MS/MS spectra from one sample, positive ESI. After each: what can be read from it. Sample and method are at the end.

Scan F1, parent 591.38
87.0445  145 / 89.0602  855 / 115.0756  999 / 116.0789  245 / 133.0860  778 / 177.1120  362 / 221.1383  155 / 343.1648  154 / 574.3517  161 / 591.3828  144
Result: Likely formula C26H52O13 ([M+NH4]+, ion C26H56NO13+). What was isolated is the M+1 isotope of that ion. Observed at 4.3 min.

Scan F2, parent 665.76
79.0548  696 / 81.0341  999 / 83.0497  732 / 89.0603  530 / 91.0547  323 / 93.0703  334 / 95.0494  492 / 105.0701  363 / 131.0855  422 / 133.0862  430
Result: Low-mass fragments fit 95.0494 C6H7O+, 89.0603 C4H9O2+, 83.0497 C5H7O+, 81.0341 C5H5O+, 79.0548 C6H7+. No confident formula. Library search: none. Observed at 4.5 min.

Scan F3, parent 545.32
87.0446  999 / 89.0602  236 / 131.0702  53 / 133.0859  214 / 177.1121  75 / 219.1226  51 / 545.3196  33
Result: Low-mass fragments fit 89.0602 C4H9O2+, 87.0446 C4H7O2+. No confident formula. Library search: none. Observed at 3.7 min.

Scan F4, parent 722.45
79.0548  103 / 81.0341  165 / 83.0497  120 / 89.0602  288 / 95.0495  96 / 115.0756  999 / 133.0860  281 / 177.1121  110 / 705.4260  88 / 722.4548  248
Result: Low-mass fragments fit 115.0756 C6H11O2+, 89.0602 C4H9O2+, 83.0497 C5H7O+, 81.0341 C5H5O+, 79.0548 C6H7+. No confident formula. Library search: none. Observed at 4.4 min.

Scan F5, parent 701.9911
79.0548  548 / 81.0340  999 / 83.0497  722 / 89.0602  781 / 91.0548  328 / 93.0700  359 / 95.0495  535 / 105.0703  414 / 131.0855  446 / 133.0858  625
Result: Low-mass fragments fit 95.0495 C6H7O+, 89.0602 C4H9O2+, 83.0497 C5H7O+, 81.0340 C5H5O+, 79.0548 C6H7+. No confident formula. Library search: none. Observed at 4.4 min.

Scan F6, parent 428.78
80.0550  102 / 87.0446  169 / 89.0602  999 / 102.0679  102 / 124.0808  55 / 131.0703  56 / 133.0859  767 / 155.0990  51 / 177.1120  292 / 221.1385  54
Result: Low-mass fragments fit 131.0703 C6H11O3+, 89.0602 C4H9O2+, 87.0446 C4H7O2+. No confident formula. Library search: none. Observed at 3.7 min.

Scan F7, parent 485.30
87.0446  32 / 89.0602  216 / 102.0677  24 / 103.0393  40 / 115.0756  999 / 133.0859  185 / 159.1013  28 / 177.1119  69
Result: Low-mass fragments fit 115.0756 C6H11O2+, 89.0602 C4H9O2+. No confident formula. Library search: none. Observed at 4.2 min.

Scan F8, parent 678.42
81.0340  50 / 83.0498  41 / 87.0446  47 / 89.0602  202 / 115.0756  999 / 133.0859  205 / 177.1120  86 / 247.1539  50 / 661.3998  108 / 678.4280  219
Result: Low-mass fragments fit 115.0756 C6H11O2+, 89.0602 C4H9O2+. No confident formula. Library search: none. Observed at 4.4 min.

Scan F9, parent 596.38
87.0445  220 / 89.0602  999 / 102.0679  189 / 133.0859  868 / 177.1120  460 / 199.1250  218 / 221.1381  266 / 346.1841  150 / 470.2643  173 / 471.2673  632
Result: Low-mass fragments fit 89.0602 C4H9O2+, 87.0445 C4H7O2+. No confident formula. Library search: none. Observed at 4.3 min.

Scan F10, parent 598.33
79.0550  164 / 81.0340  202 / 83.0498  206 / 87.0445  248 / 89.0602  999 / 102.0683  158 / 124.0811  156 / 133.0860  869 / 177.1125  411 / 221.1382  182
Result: Low-mass fragments fit 89.0602 C4H9O2+, 87.0445 C4H7O2+, 83.0498 C5H7O+, 81.0340 C5H5O+, 79.0550 C6H7+. No confident formula. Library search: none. Observed at 4.4 min.

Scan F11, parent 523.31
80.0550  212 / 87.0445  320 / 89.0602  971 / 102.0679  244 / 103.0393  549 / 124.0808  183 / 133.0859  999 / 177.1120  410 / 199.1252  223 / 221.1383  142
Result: Low-mass fragments fit 103.0393 C4H7O3+, 89.0602 C4H9O2+, 87.0445 C4H7O2+. No confident formula. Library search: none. Observed at 4.0 min.

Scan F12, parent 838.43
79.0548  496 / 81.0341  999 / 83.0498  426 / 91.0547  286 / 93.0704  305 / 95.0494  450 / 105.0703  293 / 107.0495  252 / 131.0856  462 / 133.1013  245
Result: Low-mass fragments fit 131.0856 C10H11+, 95.0494 C6H7O+, 83.0498 C5H7O+, 81.0341 C5H5O+, 79.0548 C6H7+. No confident formula. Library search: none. Observed at 3.9 min.

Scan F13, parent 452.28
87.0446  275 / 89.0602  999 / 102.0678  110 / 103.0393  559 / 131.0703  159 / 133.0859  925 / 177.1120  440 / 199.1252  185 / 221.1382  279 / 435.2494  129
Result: Low-mass fragments fit 131.0703 C6H11O3+, 103.0393 C4H7O3+, 89.0602 C4H9O2+, 87.0446 C4H7O2+. No confident formula. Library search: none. Observed at 3.8 min.

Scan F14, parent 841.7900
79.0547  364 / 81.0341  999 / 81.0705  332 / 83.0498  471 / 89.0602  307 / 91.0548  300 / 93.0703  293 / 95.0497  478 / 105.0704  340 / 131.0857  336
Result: Low-mass fragments fit 105.0704 C8H9+, 95.0497 C6H7O+, 83.0498 C5H7O+, 81.0341 C5H5O+, 79.0547 C6H7+. No confident formula. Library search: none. Observed at 4.4 min.

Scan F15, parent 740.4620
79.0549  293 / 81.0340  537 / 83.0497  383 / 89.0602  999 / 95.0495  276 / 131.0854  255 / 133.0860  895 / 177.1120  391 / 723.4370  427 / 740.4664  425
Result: Low-mass fragments fit 95.0495 C6H7O+, 89.0602 C4H9O2+, 83.0497 C5H7O+, 81.0340 C5H5O+, 79.0549 C6H7+. No confident formula. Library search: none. Observed at 4.0 min.

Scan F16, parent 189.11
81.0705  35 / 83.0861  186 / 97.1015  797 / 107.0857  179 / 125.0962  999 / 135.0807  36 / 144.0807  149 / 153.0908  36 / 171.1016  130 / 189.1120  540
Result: No confident formula. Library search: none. Observed at 3.8 min.

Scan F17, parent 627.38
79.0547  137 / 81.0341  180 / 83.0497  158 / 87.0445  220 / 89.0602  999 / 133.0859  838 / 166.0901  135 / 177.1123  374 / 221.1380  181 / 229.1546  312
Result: Low-mass fragments fit 89.0602 C4H9O2+, 87.0445 C4H7O2+, 83.0497 C5H7O+, 81.0341 C5H5O+, 79.0547 C6H7+. No confident formula. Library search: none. Observed at 4.4 min.

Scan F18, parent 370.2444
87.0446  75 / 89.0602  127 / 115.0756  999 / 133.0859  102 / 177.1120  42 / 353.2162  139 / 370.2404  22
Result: Low-mass fragments fit 115.0756 C6H11O2+, 89.0602 C4H9O2+, 87.0446 C4H7O2+. No confident formula. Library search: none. Observed at 4.0 min.

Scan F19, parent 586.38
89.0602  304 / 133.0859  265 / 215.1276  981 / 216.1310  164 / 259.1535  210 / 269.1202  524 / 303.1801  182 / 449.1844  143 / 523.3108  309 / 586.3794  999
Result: Low-mass fragments fit 89.0602 C4H9O2+. No confident formula. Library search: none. Observed at 4.4 min.

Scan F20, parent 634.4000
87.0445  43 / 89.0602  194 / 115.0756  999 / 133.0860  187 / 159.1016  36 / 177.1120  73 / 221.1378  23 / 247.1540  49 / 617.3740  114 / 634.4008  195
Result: Low-mass fragments fit 115.0756 C6H11O2+, 89.0602 C4H9O2+. No confident formula. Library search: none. Observed at 4.3 min.

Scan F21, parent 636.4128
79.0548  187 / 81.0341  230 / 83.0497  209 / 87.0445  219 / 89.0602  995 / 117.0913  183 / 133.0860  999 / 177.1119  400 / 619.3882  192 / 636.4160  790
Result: Low-mass fragments fit 89.0602 C4H9O2+, 87.0445 C4H7O2+, 83.0497 C5H7O+, 81.0341 C5H5O+, 79.0548 C6H7+. No confident formula. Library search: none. Observed at 3.9 min.

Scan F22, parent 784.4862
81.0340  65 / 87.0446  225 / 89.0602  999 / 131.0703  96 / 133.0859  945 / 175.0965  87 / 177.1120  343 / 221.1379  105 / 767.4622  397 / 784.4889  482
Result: Low-mass fragments fit 131.0703 C6H11O3+, 89.0602 C4H9O2+, 87.0446 C4H7O2+, 81.0340 C5H5O+. No confident formula. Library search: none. Observed at 3.7 min.

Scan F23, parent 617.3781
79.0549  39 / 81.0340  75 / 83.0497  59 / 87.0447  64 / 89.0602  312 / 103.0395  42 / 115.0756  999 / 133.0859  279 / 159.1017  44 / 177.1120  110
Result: Low-mass fragments fit 115.0756 C6H11O2+, 89.0602 C4H9O2+, 87.0447 C4H7O2+, 83.0497 C5H7O+, 81.0340 C5H5O+. No confident formula. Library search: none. Observed at 4.3 min.

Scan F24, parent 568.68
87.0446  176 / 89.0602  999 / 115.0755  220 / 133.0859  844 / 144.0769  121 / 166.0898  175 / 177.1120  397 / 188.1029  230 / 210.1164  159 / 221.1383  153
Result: Low-mass fragments fit 115.0755 C6H11O2+, 89.0602 C4H9O2+, 87.0446 C4H7O2+. No confident formula. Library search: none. Observed at 4.3 min.

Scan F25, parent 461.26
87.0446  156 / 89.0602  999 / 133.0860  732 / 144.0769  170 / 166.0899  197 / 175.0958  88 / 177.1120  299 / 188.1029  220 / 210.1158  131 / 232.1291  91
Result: Low-mass fragments fit 89.0602 C4H9O2+, 87.0446 C4H7O2+. No confident formula. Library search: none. Observed at 3.8 min.

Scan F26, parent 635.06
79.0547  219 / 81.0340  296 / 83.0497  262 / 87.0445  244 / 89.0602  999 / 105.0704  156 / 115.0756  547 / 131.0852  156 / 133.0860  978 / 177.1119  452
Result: Low-mass fragments fit 115.0756 C6H11O2+, 89.0602 C4H9O2+, 87.0445 C4H7O2+, 83.0497 C5H7O+, 81.0340 C5H5O+. No confident formula. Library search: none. Observed at 4.4 min.

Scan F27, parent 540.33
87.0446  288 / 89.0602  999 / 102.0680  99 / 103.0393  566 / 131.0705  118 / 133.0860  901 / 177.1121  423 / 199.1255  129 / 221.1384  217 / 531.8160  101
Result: Low-mass fragments fit 131.0705 C6H11O3+, 103.0393 C4H7O3+, 89.0602 C4H9O2+, 87.0446 C4H7O2+. No confident formula. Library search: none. Observed at 3.9 min.

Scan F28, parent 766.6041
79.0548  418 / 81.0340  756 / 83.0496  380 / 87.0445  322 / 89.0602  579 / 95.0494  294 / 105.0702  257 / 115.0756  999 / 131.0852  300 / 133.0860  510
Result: Low-mass fragments fit 115.0756 C6H11O2+, 89.0602 C4H9O2+, 83.0496 C5H7O+, 81.0340 C5H5O+, 79.0548 C6H7+. No confident formula. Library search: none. Observed at 4.0 min.

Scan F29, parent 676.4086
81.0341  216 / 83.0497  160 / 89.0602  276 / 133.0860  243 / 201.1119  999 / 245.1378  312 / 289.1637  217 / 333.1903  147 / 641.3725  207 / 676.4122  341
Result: Low-mass fragments fit 89.0602 C4H9O2+, 83.0497 C5H7O+, 81.0341 C5H5O+. No confident formula. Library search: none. Observed at 4.2 min.

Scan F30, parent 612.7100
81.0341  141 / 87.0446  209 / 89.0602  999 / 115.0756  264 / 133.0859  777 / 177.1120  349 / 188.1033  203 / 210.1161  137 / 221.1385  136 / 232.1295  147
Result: Low-mass fragments fit 115.0756 C6H11O2+, 89.0602 C4H9O2+, 87.0446 C4H7O2+, 81.0341 C5H5O+. No confident formula. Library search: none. Observed at 4.4 min.

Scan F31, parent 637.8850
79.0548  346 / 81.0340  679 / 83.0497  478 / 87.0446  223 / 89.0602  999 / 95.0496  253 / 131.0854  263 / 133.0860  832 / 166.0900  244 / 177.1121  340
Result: Low-mass fragments fit 131.0854 C10H11+, 89.0602 C4H9O2+, 83.0497 C5H7O+, 81.0340 C5H5O+, 79.0548 C6H7+. No confident formula. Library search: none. Observed at 4.3 min.

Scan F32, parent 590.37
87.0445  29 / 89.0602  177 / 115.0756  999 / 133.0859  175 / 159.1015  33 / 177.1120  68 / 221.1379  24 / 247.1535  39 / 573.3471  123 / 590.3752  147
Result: Low-mass fragments fit 115.0756 C6H11O2+, 89.0602 C4H9O2+. No confident formula. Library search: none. Observed at 4.3 min.

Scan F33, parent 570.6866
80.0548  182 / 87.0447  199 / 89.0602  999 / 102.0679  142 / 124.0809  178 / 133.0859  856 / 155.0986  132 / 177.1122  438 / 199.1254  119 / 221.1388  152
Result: Low-mass fragments fit 89.0602 C4H9O2+, 87.0447 C4H7O2+. No confident formula. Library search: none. Observed at 4.3 min.

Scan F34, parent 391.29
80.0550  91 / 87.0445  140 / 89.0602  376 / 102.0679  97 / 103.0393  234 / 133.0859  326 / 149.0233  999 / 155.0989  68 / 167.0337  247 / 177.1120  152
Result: Low-mass fragments fit 103.0393 C4H7O3+, 89.0602 C4H9O2+, 87.0445 C4H7O2+. No confident formula. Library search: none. Observed at 3.7 min.

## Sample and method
Source: Homo sapiens
Mass spectrometer: Q Exactive
Sample: material: feces; method: Q Exactive
Study: AMG SeedGrant
